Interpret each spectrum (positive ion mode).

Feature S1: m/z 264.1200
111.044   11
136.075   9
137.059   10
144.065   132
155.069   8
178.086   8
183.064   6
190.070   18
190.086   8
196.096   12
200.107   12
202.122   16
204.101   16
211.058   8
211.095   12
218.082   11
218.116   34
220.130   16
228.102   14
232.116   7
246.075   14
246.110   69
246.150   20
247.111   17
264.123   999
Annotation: Neutral losses: H2O to 246.110, CO2 to 220.130. By mass alone: 144.065 C6H10NO3+, 136.075 C8H10NO+, 111.044 C6H7O2+. Candidate ion formulas, none certain: C12H19NNaO4+ 0.16. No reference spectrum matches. RT = 0.9 min

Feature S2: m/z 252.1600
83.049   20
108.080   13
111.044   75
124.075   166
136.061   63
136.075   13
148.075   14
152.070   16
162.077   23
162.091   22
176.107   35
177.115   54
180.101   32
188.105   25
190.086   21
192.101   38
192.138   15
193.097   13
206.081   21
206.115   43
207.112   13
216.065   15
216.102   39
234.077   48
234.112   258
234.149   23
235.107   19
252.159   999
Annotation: Ion formula probably C14H22NO3+. RT = 0.9 min

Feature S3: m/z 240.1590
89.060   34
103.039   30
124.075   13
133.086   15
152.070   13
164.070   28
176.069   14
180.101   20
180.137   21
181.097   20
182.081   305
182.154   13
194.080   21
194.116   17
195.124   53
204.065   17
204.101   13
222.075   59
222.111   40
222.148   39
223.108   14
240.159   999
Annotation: Ion formula probably C13H22NO3+. RT = 0.9 min.
Peak assignments: 103.039 C4H7O3+; 124.075 C7H10NO+; 152.070 C8H10NO2+ (C5H12O lost); 180.101 C10H14NO2+ (C3H8O lost); 180.137 C11H18NO+ (C2H4O2 lost); 182.081 C9H12NO3+ (C4H10 lost); 182.154 C11H20NO+ (C2H2O2 lost); 194.116 C11H16NO2+ (C2H6O lost); 222.148 C13H20NO2+ (H2O lost); 240.159 C13H22NO3+ precursor

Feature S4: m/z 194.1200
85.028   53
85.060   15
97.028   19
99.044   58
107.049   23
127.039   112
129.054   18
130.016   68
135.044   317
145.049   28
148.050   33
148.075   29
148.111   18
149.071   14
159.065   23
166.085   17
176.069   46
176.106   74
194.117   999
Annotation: C11H16NO2+; most likely C11H15NO2 as [M+H]+. No structure assigned. RT = 1.0 min.
Peak assignments: 85.028 C4H5O2+; 97.028 C5H5O2+ (C6H11N lost); 99.044 C5H7O2+ (C6H9N lost); 107.049 C7H7O+ (C4H9NO lost); 135.044 C8H7O2+ (C3H9N lost); 148.075 C9H10NO+ (C2H6O lost); 148.111 C10H14N+ (CH2O2 lost); 166.085 C9H12NO2+ (C2H4 lost); 176.106 C11H14NO+ (H2O lost); 194.117 C11H16NO2+ precursor

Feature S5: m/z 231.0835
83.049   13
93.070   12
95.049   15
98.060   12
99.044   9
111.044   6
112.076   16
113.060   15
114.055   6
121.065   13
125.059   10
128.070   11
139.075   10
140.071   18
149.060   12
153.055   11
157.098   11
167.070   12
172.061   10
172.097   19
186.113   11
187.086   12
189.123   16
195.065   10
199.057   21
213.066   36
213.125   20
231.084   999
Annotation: Ion formula probably C8H16NaO6+. RT = 1.0 min

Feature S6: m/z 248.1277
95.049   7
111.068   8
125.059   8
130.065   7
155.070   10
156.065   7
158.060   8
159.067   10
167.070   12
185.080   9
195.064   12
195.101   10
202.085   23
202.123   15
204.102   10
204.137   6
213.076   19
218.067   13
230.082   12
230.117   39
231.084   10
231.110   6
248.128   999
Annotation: Ion formula probably C14H18NO3+. Possibly formed in the source. RT = 1.0 min.
Peak assignments: 95.049 C6H7O+; 125.059 C7H9O2+; 130.065 C9H8N+; 155.070 C8H11O3+ (C6H7N lost); 156.065 C7H10NO3+ (C7H8 lost); 158.060 C10H8NO+ (C4H10O2 lost); 159.067 C10H9NO+•; 167.070 C9H11O3+ (C5H7N lost); 195.101 C11H15O3+ (C3H3N lost); 202.123 C13H16NO+ (CH2O2 lost); 204.102 C12H14NO2+ (C2H4O lost); 204.137 C13H18NO+ (CO2 lost); 230.117 C14H16NO2+ (H2O lost); 248.128 C14H18NO3+ precursor

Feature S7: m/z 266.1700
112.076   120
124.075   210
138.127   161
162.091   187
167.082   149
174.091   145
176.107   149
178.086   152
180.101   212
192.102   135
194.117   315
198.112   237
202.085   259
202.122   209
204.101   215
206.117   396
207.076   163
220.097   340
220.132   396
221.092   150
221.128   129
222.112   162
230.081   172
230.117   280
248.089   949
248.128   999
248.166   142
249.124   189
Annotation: By mass alone: 138.127 C9H16N+. No confident formula. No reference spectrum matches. RT = 1.1 min

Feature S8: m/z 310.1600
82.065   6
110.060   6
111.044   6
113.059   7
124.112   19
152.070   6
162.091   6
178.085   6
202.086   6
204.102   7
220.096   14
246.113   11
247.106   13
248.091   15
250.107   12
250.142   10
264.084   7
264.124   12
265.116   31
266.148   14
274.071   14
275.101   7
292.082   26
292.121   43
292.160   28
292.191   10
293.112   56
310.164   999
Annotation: Likely calcium adduct ion: CaC11H30N2O3S+. RT = 1.1 min
